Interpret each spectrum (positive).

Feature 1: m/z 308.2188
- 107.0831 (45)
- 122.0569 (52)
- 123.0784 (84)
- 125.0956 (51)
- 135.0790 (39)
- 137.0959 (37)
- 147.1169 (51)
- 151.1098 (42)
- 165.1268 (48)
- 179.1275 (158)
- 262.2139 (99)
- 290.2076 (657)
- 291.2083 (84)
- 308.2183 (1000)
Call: Ion formula C18H30NO3+; adduct and structure open. A better scan would help confirm this. Observed at 4.2 min.

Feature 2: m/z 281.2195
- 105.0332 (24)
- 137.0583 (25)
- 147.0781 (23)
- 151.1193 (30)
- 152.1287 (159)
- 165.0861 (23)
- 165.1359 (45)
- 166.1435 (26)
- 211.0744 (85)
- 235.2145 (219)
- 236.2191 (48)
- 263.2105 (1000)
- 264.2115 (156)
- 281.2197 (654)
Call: Ion formula probably C16H29N2O2+. Observed at 4.1 min.
Annotated peaks: m/z 281.2197 precursor; m/z 263.2105 C16H27N2O+ loss of H2O; m/z 235.2145 C15H27N2+ loss of CH2O2

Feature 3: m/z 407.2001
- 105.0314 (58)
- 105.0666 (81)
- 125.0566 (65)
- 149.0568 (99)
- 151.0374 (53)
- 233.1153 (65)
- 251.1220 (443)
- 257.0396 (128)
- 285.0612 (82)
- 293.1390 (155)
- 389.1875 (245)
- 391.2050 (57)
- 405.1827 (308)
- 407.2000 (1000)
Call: Ion formula probably C20H32NaO7+. Observed at 4.1 min.

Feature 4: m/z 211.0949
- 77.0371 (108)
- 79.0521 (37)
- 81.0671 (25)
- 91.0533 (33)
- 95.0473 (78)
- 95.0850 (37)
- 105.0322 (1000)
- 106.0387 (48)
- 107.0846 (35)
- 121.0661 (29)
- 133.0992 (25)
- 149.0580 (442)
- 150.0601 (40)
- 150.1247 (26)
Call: Likely 2-(2-Hydroxyethoxy)ethyl benzoate, O=C(OCCOCCO)c1ccccc1 (C11H14O4, [M+H]+). Class: Benzene and substituted derivatives. Observed at 4.1 min.
Annotated peaks: m/z 149.0580 C9H9O2+ loss of C2H6O2; m/z 105.0322 C7H5O+ benzoyl; m/z 95.0473 C6H7O+; m/z 77.0371 C6H5+ phenyl
Ranked candidates for C11H14O4 [M+H]+: 2-(2-Hydroxyethoxy)ethyl benzoate, O=C(OCCOCCO)c1ccccc1, p=0.73; none of these, p=0.27

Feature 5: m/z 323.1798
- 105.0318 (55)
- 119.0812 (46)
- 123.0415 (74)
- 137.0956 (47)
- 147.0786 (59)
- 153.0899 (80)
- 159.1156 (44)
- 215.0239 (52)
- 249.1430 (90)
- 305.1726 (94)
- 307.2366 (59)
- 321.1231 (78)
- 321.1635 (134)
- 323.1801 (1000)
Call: C16H28NaO5+; most likely C16H28O5 as [M+Na]+. No structure assigned. A better scan would help confirm this. Observed at 4.1 min.
Annotated peaks: m/z 323.1801 precursor; m/z 305.1726 C16H26NaO4+ loss of H2O; m/z 123.0415 C5H8NaO2+

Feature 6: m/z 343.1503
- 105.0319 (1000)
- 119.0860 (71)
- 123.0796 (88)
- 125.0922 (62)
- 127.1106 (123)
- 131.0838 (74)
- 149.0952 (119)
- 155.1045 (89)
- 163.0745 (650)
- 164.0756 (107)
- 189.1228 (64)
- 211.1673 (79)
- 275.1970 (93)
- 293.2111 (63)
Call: [M+H]+ of C20H22O5; probably Di(propylene glycol) dibenzoate, CC(COCC(C)OC(=O)c1ccccc1)OC(=O)c1ccccc1 or a near isomer. A better scan would help confirm this. Observed at 4.3 min.
Annotated peaks: m/z 163.0745 C10H11O2+; m/z 149.0952 C10H13O+; m/z 131.0838 C10H11+; m/z 127.1106 C8H15O+; m/z 123.0796 C8H11O+; m/z 119.0860 C9H11+; m/z 105.0319 C7H5O+
Ranked candidates for C20H22O5 [M+H]+: Di(propylene glycol) dibenzoate, CC(COCC(C)OC(=O)c1ccccc1)OC(=O)c1ccccc1, p=0.37; 3-(3-benzoyloxypropoxy)propyl benzoate, O=C(OCCCOCCCOC(=O)c1ccccc1)c1ccccc1, p=0.15; 2-(2-benzoyloxypropoxy)propyl benzoate, CC(COC(=O)c1ccccc1)OCC(C)OC(=O)c1ccccc1, p=0.14; 2-(1-benzoyloxypropan-2-yloxy)propyl benzoate, CC(COC(=O)c1ccccc1)OC(C)COC(=O)c1ccccc1, p=0.04; none of these, p=0.30

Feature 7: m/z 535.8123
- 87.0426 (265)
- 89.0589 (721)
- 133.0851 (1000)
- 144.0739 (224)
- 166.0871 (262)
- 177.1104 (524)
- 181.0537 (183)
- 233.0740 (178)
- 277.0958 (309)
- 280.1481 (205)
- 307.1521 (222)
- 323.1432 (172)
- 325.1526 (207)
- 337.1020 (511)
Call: Fragments with one fitting formula: 89.0589 C4H9O2+, 87.0426 C4H7O2+. Commonly read as 89.0589 (polyethylene glycol unit), though other structures fit. No confident formula. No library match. Observed at 4.0 min.

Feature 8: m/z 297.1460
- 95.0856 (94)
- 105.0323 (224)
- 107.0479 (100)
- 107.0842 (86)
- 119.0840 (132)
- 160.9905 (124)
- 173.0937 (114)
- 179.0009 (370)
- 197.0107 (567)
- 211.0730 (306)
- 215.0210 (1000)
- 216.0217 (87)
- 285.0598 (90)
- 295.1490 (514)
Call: Ion formula C19H21O3+; adduct and structure open. A better scan would help confirm this. Much of the strong signal is not assigned to this ion. Observed at 3.9 min.

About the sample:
Sample origin: Homo sapiens
Instrument: maXis
Preparation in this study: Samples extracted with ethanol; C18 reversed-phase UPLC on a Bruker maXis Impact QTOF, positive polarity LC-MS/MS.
Material: feces
Method: C18 RP-UPLC maXis Impact positive mode
Clinical group: healthy late preterm infant
Tags: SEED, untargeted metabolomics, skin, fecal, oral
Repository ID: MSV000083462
